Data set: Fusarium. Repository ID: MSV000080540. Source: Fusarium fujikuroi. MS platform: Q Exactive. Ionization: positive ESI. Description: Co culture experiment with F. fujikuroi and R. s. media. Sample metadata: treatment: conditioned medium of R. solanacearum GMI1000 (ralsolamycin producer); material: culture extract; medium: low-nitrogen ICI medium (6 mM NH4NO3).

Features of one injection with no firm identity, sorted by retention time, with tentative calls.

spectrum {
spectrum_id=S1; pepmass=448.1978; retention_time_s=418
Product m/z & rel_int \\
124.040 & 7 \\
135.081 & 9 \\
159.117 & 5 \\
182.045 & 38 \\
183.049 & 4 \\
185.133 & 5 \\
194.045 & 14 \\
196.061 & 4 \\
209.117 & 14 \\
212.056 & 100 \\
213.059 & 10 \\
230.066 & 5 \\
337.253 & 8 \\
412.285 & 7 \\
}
Fragments with one fitting formula: 159.117 C12H15+, 124.040 C6H6NO2+. Ranked ion formulas (unconfirmed): C23H30NO8+, score 0.37; C20H34NO8S+, score 0.09.

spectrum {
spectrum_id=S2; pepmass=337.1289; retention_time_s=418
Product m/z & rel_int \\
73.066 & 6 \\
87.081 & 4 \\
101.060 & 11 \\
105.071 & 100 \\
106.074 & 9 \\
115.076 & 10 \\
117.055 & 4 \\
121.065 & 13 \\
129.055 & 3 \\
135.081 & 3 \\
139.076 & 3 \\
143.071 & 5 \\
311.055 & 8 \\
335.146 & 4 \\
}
Fragments with one fitting formula: 143.071 C7H11O3+, 105.071 C8H9+, 101.060 C5H9O2+, 73.066 C4H9O+. Ranked ion formulas (unconfirmed): C18H17N4O3+, score 0.48.

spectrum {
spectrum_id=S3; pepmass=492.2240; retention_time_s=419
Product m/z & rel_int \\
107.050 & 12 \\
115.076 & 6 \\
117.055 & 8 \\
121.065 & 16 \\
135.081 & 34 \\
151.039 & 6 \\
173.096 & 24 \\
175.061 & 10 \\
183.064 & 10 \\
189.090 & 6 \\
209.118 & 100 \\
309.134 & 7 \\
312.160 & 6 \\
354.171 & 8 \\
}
Fragments with one fitting formula: 117.055 C5H9O3+, 115.076 C6H11O2+, 107.050 C7H7O+.

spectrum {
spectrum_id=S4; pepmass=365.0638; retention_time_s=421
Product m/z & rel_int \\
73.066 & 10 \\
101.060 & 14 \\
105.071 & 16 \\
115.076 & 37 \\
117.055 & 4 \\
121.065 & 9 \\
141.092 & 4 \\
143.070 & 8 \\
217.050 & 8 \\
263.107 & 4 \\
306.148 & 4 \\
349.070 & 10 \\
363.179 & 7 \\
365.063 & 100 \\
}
Best ion formula, uncertain: C18H14NaO7+. This ion alone may not settle the call.

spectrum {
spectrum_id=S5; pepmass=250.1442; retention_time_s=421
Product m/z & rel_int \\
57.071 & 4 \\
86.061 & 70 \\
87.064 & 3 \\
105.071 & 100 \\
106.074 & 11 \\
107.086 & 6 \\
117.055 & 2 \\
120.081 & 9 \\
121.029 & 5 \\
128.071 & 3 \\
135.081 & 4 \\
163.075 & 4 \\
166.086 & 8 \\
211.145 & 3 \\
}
Best ion formula, uncertain: C14H20NO3+. Confidence 0.87.
Annotated peaks: 166.086 C9H12NO2+ (C5H8O lost); 121.029 C7H5O2+; 120.081 C8H10N+; 107.086 C8H11+; 105.071 C8H9+; 86.061 C4H8NO+

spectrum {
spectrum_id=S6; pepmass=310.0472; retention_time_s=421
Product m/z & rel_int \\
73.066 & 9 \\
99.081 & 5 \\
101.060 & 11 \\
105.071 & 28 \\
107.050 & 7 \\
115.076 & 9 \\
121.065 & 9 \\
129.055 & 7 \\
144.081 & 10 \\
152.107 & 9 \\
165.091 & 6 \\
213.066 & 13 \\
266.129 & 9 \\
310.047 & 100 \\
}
Fragments with one fitting formula: 144.081 C10H10N+, 129.055 C6H9O3+, 107.050 C7H7O+, 105.071 C8H9+, 101.060 C5H9O2+, 99.081 C6H11O+, 73.066 C4H9O+.

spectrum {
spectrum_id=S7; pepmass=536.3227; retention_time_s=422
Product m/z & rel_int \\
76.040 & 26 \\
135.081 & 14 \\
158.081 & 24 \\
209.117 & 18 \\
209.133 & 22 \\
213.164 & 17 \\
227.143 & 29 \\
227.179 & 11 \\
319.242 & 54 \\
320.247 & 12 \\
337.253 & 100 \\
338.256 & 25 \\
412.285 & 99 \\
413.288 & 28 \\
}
Fragments with one fitting formula: 76.040 C2H6NO2+.

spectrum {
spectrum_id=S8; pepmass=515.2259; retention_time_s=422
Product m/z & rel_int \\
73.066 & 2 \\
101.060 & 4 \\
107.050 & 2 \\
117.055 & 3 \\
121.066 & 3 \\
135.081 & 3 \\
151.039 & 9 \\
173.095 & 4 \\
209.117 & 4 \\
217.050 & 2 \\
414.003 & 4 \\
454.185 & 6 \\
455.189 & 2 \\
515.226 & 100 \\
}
Fragments with one fitting formula: 117.055 C5H9O3+, 107.050 C7H7O+, 101.060 C5H9O2+, 73.066 C4H9O+.

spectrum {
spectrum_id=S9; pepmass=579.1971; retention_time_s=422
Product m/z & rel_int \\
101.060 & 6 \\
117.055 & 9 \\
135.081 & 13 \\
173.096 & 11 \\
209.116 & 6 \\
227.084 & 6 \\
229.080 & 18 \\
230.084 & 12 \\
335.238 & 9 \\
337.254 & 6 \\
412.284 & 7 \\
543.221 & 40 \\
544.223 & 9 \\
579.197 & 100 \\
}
Ion C27H37ClNaO10+, likely [M+Na]+ of C27H37ClO10; structure open. Confidence 0.79.
Annotated peaks: 579.197 C27H37ClNaO10+ precursor; 543.221 C27H36NaO10+ (HCl lost); 337.254 C24H33O+; 335.238 C24H31O+; 209.116 C10H18NaO3+; 173.096 C12H13O+; 117.055 C5H9O3+; 101.060 C5H9O2+

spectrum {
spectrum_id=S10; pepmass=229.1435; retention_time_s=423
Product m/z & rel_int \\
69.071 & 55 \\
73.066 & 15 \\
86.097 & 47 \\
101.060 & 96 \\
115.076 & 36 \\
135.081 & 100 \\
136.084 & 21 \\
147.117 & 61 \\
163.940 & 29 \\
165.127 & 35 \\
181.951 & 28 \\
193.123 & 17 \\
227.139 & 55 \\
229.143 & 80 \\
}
Precursor loses 2 H2O to 193.123, CH2O2 + H2O to 165.127. Fragments with one fitting formula: 115.076 C6H11O2+, 101.060 C5H9O2+, 86.097 C5H12N+, 73.066 C4H9O+, 69.071 C5H9+. Possible markers: 86.097 (leucine or isoleucine immonium).

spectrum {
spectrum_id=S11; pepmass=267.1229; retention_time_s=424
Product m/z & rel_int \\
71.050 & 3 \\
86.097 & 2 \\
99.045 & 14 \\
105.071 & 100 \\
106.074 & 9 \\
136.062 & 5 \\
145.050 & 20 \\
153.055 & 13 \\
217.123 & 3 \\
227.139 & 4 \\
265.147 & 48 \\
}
Ion C14H19O5+, likely [M+H]+ of C14H18O5; structure open. Confidence 0.78.
Annotated peaks: 153.055 C8H9O3+; 145.050 C6H9O4+; 105.071 C8H9+; 99.045 C5H7O2+

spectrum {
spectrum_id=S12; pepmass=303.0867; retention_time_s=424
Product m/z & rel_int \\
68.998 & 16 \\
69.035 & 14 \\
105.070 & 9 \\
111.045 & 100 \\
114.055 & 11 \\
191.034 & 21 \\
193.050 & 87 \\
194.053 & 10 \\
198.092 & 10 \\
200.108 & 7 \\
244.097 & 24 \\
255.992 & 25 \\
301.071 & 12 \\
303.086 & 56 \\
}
Ion C16H15O6+, likely [M+H]+ of C16H14O6; structure open. Confidence 0.89.
Annotated peaks: 303.086 C16H15O6+ precursor; 193.050 C10H9O4+; 191.034 C10H7O4+; 111.045 C6H7O2+; 105.070 C8H9+; 69.035 C4H5O+; 68.998 C3HO2+

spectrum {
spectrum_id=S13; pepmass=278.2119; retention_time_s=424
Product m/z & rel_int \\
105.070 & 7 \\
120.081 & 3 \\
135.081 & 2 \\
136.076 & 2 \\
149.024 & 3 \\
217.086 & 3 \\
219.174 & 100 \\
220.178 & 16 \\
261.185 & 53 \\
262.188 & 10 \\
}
Best ion formula, uncertain: C17H28NO2+. Confidence 0.80.
Annotated peaks: 261.185 C17H25O2+ (NH3 lost); 219.174 C15H23O+ (C2H5NO lost); 105.070 C8H9+

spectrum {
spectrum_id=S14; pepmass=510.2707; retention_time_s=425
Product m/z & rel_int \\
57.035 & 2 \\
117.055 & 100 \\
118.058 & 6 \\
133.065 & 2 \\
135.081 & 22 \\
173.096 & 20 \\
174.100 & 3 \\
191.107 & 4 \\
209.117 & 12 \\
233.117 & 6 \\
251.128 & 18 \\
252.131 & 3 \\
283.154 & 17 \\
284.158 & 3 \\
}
Best ion formula, uncertain: C26H40NO9+. Likely class: Benzene and substituted derivatives. This scan alone may not settle the call. Confidence 0.73.
Annotated peaks: 283.154 C15H23O5+; 251.128 C14H19O4+; 233.117 C14H17O3+; 209.117 C12H17O3+; 173.096 C12H13O+; 117.055 C5H9O3+

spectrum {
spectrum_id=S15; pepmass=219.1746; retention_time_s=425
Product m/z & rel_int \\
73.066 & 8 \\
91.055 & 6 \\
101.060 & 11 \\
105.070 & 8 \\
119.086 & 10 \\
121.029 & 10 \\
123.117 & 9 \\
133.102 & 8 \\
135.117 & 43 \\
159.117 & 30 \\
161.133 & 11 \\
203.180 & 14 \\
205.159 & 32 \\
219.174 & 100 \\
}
Best ion formula, uncertain: C15H23O+. Confidence 0.78.
Annotated peaks: 219.174 C15H23O+ precursor; 205.159 C14H21O+ (CH2 lost); 161.133 C12H17+ (C3H6O lost); 159.117 C12H15+ (C3H8O lost); 135.117 C10H15+ (C5H8O lost); 133.102 C10H13+ (C5H10O lost); 123.117 C9H15+ (C6H8O lost); 119.086 C9H11+; 105.070 C8H9+; 91.055 C7H7+; 73.066 C4H9O+

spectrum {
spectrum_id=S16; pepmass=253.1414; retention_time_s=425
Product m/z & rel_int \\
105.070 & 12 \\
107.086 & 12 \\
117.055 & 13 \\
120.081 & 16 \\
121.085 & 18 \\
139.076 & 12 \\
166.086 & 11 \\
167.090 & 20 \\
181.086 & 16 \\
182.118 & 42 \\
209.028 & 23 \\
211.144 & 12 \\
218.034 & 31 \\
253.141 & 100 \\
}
Fragments with one fitting formula: 120.081 C8H10N+, 117.055 C5H9O3+. Possible markers: 120.081 (phenylalanine immonium).

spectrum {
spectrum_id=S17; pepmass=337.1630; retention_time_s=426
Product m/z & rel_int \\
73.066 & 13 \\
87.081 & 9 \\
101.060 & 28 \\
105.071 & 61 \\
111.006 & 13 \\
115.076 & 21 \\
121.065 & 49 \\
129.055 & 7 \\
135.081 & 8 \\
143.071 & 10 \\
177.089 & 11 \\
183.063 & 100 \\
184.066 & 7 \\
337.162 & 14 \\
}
Fragments with one fitting formula: 129.055 C6H9O3+, 115.076 C6H11O2+, 105.071 C8H9+, 101.060 C5H9O2+, 87.081 C5H11O+, 73.066 C4H9O+.

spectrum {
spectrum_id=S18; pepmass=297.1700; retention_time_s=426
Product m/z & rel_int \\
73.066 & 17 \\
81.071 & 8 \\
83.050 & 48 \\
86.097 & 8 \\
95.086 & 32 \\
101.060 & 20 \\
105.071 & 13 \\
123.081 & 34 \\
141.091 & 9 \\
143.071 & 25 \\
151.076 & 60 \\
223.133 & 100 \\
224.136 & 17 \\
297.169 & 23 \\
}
Ranked ion formulas (unconfirmed): C16H25O5+, score 0.78. Top candidate: [M+H]+ of C16H24O5. If C16H25O5+: fragments: 223.133 C13H19O3+, 151.076 C9H11O2+, 143.071 C7H11O3+, 141.091 C8H13O2+, 123.081 C8H11O+, 105.071 C8H9+, 101.060 C5H9O2+, 95.086 C7H11+, 83.050 C5H7O+, 81.071 C6H9+, 73.066 C4H9O+.

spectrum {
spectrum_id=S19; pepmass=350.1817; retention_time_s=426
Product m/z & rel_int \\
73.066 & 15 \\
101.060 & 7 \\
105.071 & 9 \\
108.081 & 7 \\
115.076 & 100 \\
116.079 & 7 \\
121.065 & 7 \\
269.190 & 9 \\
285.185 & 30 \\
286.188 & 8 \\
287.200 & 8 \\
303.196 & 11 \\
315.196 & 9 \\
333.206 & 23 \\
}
Ion C15H28NO8+, likely [M+NH4]+ of C15H24O8; structure open. This scan alone may not settle the call. Confidence 0.80.
Annotated peaks: 115.076 C6H11O2+; 105.071 C8H9+; 101.060 C5H9O2+; 73.066 C4H9O+

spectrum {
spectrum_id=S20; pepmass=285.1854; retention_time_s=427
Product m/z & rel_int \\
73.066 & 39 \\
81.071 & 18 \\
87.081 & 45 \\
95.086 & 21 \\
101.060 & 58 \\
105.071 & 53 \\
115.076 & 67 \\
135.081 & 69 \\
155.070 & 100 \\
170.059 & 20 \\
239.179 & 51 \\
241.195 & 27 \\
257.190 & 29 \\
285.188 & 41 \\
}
Best ion formula, uncertain: C19H25O2+. Confidence 0.87.
Annotated peaks: 285.188 C19H25O2+ precursor; 257.190 C18H25O+ (CO lost); 241.195 C18H25+ (CO2 lost); 239.179 C18H23+ (CH2O2 lost); 115.076 C6H11O2+; 105.071 C8H9+; 101.060 C5H9O2+; 95.086 C7H11+; 87.081 C5H11O+; 81.071 C6H9+; 73.066 C4H9O+

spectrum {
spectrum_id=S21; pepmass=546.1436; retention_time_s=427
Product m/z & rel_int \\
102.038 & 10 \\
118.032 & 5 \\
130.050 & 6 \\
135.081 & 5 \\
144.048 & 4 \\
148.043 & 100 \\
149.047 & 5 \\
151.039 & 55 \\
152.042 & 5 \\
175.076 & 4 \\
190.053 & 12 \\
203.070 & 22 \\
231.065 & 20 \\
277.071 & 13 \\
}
Best ion formula, uncertain: C26H28NO10S+. Confidence 0.61.
Annotated peaks: 277.071 C14H13O6+; 231.065 C13H11O4+; 203.070 C12H11O3+; 190.053 C7H12NO3S+; 151.039 C8H7O3+; 148.043 C5H10NO2S+; 130.050 C5H8NO3+; 118.032 C4H8NOS+; 102.038 C4H8NS+

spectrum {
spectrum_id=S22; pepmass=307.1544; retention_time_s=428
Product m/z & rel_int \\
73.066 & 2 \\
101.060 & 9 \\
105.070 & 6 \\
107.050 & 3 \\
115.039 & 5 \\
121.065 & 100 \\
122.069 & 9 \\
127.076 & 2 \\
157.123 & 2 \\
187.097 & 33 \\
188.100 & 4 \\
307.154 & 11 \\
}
Ion C17H23O5+, likely [M+H]+ of C17H22O5; structure open. Confidence 0.83.
Annotated peaks: 307.154 C17H23O5+ precursor; 187.097 C9H15O4+; 115.039 C5H7O3+; 105.070 C8H9+; 101.060 C5H9O2+

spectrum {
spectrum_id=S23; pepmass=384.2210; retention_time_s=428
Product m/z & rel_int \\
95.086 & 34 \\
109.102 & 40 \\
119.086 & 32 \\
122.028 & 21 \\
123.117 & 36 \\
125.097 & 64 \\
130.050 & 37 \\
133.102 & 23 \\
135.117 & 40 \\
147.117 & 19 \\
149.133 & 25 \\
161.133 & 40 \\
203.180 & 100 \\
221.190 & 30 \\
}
Ranked ion formulas (unconfirmed): C20H34NO4S+, score 0.68; C16H34NO9+, score 0.16. If C20H34NO4S+: assigned ions: 221.190 C15H25O+, 203.180 C15H23+, 161.133 C12H17+, 149.133 C11H17+, 147.117 C11H15+, 135.117 C10H15+, 133.102 C10H13+, 130.050 C5H8NO3+, 125.097 C8H13O+, 123.117 C9H15+, 122.028 C3H8NO2S+, 119.086 C9H11+, 109.102 C8H13+, 95.086 C7H11+. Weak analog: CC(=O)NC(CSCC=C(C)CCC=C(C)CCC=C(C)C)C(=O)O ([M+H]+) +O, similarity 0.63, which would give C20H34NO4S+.

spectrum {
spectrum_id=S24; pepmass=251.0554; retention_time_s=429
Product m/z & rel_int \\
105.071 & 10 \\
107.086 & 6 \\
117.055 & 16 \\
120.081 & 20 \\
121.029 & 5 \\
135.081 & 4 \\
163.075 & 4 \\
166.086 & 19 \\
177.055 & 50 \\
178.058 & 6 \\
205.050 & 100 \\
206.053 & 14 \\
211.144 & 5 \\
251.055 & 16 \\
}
Precursor loses CH2O2 to 205.050, C2H2O3 to 177.055. Ranked ion formulas (unconfirmed): C12H11O6+, score 0.86; C10H13F2O3S+, score 0.11. Top candidate: [M+H]+ of C12H10O6. If C12H11O6+: main product ions: 205.050 C11H9O4+, 177.055 C10H9O3+, 163.075 C10H11O2+, 121.029 C7H5O2+, 105.071 C8H9+.

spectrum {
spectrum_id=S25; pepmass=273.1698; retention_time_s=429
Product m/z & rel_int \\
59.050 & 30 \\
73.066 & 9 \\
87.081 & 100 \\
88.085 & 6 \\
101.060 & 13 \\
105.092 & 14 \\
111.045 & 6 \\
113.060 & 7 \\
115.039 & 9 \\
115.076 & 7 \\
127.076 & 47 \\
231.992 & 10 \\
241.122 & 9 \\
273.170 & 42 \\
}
Best ion formula, uncertain: C14H25O5+. This ion alone may not settle the call. Confidence 0.66.
Annotated peaks: 273.170 C14H25O5+ precursor; 127.076 C7H11O2+; 115.076 C6H11O2+; 115.039 C5H7O3+; 113.060 C6H9O2+; 111.045 C6H7O2+; 105.092 C5H13O2+; 101.060 C5H9O2+; 87.081 C5H11O+; 73.066 C4H9O+; 59.050 C3H7O+

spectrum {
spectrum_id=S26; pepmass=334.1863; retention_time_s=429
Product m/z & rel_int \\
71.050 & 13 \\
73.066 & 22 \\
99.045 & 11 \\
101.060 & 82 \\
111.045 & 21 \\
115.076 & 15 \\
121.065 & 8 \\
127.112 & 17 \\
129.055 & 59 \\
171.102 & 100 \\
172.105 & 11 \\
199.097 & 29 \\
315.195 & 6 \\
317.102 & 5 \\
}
Ranked ion formulas (unconfirmed): C15H28NO7+, score 0.75. If C15H28NO7+: main product ions: 199.097 C10H15O4+, 171.102 C9H15O3+, 129.055 C6H9O3+, 127.112 C8H15O+, 115.076 C6H11O2+, 111.045 C6H7O2+, 101.060 C5H9O2+, 99.045 C5H7O2+, 73.066 C4H9O+, 71.050 C4H7O+.

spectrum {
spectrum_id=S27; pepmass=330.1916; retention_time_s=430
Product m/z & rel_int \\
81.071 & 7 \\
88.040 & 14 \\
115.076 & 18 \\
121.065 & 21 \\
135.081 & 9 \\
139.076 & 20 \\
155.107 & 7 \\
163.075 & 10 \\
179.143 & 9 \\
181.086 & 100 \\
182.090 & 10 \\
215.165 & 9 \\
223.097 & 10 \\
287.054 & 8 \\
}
Ion C16H28NO6+, likely [M+H]+ of C16H27NO6; structure open. Confidence 0.71.
Annotated peaks: 215.165 C12H23O3+; 181.086 C10H13O3+; 179.143 C12H19O+; 163.075 C10H11O2+; 155.107 C9H15O2+; 139.076 C8H11O2+; 115.076 C6H11O2+; 88.040 C3H6NO2+; 81.071 C6H9+

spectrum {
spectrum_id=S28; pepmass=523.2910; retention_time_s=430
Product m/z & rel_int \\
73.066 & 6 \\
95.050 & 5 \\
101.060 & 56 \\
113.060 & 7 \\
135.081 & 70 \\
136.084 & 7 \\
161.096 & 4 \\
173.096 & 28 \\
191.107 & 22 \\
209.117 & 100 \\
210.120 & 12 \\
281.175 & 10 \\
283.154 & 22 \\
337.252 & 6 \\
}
Ranked ion formulas (unconfirmed): C28H43O9+, score 0.70; C29H39N4O5+, score 0.10. If C28H43O9+: fragment formulas: 337.252 C24H33O+, 283.154 C15H23O5+, 281.175 C16H25O4+, 209.117 C12H17O3+, 191.107 C12H15O2+, 173.096 C12H13O+, 161.096 C11H13O+, 113.060 C6H9O2+, 101.060 C5H9O2+, 95.050 C6H7O+, 73.066 C4H9O+.

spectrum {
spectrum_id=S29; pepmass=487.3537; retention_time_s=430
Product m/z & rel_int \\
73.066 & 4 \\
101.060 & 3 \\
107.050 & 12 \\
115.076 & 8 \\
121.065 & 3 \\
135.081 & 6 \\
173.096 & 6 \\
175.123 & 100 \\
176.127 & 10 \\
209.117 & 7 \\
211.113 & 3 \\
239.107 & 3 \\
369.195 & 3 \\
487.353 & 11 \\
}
Fragments with one fitting formula: 115.076 C6H11O2+, 107.050 C7H7O+. Ranked ion formulas (unconfirmed): C29H47N2O4+, score 0.22.
